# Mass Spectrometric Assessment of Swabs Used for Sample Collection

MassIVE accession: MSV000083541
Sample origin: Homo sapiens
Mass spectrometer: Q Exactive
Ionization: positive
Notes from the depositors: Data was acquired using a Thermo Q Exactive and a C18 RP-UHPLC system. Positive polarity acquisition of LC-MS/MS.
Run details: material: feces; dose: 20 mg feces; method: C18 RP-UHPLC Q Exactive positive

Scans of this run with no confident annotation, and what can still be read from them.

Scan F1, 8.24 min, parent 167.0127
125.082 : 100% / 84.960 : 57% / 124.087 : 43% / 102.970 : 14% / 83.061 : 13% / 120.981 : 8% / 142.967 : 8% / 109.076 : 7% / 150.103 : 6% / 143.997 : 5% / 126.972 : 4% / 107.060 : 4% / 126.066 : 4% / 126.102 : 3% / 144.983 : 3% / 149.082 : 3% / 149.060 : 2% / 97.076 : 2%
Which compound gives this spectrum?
Reads as inorganic or metal-containing ion. A better scan would help confirm this.

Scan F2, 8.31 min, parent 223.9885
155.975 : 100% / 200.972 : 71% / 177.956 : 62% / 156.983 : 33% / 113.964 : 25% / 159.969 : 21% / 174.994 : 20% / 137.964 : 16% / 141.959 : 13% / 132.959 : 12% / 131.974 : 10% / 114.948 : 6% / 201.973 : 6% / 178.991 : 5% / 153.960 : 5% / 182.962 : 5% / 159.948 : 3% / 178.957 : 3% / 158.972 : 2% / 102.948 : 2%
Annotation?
Reads as inorganic or metal-containing ion.

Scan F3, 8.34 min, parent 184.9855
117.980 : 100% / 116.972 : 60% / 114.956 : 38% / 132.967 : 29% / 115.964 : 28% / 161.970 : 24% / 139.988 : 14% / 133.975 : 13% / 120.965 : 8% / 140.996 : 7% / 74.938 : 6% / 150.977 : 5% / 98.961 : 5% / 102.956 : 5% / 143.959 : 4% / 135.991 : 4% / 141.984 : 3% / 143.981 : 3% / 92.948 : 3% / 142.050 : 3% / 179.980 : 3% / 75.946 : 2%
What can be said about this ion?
Reads as inorganic or metal-containing ion.

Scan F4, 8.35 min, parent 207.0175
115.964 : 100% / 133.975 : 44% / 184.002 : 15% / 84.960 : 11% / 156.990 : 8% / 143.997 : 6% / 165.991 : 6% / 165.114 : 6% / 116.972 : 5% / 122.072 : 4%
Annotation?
Reads as inorganic or metal-containing ion. A better scan would help confirm this.

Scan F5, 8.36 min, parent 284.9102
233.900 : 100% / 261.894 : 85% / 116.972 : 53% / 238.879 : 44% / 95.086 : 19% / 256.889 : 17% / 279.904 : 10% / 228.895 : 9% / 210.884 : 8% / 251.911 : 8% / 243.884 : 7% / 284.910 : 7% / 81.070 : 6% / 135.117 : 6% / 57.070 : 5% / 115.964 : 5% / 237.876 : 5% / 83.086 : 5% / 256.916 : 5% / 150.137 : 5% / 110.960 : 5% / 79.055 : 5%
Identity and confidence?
Reads as inorganic or metal-containing ion.

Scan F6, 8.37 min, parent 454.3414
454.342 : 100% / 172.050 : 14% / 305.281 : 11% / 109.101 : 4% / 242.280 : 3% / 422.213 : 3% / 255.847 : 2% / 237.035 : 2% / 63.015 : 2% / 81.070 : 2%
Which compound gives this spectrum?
Low-mass fragments fit 109.101 C8H13+, 81.070 C6H9+.

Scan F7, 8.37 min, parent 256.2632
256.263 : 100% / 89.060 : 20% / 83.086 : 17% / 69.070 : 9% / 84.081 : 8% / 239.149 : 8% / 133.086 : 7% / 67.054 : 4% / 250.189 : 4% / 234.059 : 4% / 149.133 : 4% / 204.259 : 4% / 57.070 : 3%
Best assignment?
Best ion formula, uncertain: C16H34NO+.

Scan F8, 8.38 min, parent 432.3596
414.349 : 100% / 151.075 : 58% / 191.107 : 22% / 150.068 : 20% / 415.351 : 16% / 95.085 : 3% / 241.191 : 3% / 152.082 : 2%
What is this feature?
Losses from the precursor: H2O to 414.349. Formula candidates: C26H46N3O2+ 0.74. If right, neutral C26H45N3O2, [M+H]+. Under C26H46N3O2+: peaks explained: 414.349 C26H44N3O+, 191.107 C12H15O2+, 151.075 C9H11O2+.

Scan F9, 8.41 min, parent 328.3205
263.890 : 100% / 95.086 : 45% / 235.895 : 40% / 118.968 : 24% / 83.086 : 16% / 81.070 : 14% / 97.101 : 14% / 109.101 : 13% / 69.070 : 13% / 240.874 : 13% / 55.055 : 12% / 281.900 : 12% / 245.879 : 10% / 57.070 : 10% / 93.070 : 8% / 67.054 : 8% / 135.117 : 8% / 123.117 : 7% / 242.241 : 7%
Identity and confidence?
C20H42NO2+; most likely C20H38O2 as [M+NH4]+. No structure assigned. Much of the strong signal is not assigned to this ion.

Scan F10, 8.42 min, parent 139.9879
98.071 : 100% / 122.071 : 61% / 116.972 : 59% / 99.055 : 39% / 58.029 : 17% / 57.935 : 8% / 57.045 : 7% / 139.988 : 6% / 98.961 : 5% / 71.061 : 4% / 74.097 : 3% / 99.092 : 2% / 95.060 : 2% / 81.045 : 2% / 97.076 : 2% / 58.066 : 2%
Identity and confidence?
Not annotated.

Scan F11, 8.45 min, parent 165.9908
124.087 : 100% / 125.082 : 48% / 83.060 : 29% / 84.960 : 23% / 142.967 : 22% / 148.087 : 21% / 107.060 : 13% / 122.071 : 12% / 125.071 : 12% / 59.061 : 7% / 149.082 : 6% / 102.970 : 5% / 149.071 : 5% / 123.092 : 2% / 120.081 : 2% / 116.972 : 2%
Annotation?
Not annotated.

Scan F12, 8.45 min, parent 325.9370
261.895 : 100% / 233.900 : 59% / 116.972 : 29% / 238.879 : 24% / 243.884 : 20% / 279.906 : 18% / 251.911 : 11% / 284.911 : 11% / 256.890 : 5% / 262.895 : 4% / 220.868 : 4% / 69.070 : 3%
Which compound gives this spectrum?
Reads as inorganic or metal-containing ion.

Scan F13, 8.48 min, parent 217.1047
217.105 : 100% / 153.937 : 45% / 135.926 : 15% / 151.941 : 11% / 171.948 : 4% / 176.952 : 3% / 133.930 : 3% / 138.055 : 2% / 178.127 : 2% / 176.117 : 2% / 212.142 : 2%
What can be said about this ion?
Reads as inorganic or metal-containing ion.

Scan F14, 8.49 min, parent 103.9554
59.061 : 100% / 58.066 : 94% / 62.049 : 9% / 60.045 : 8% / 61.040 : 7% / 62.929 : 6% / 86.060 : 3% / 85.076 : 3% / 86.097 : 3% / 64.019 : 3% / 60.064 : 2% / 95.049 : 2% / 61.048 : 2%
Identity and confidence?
No annotation.

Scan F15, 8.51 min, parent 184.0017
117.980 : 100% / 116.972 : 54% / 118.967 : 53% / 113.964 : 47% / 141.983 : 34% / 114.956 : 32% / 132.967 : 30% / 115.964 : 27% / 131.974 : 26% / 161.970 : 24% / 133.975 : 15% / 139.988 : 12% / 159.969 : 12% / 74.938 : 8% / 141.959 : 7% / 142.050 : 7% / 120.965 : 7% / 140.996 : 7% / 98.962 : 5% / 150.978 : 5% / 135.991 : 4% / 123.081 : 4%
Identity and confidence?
Reads as inorganic or metal-containing ion.
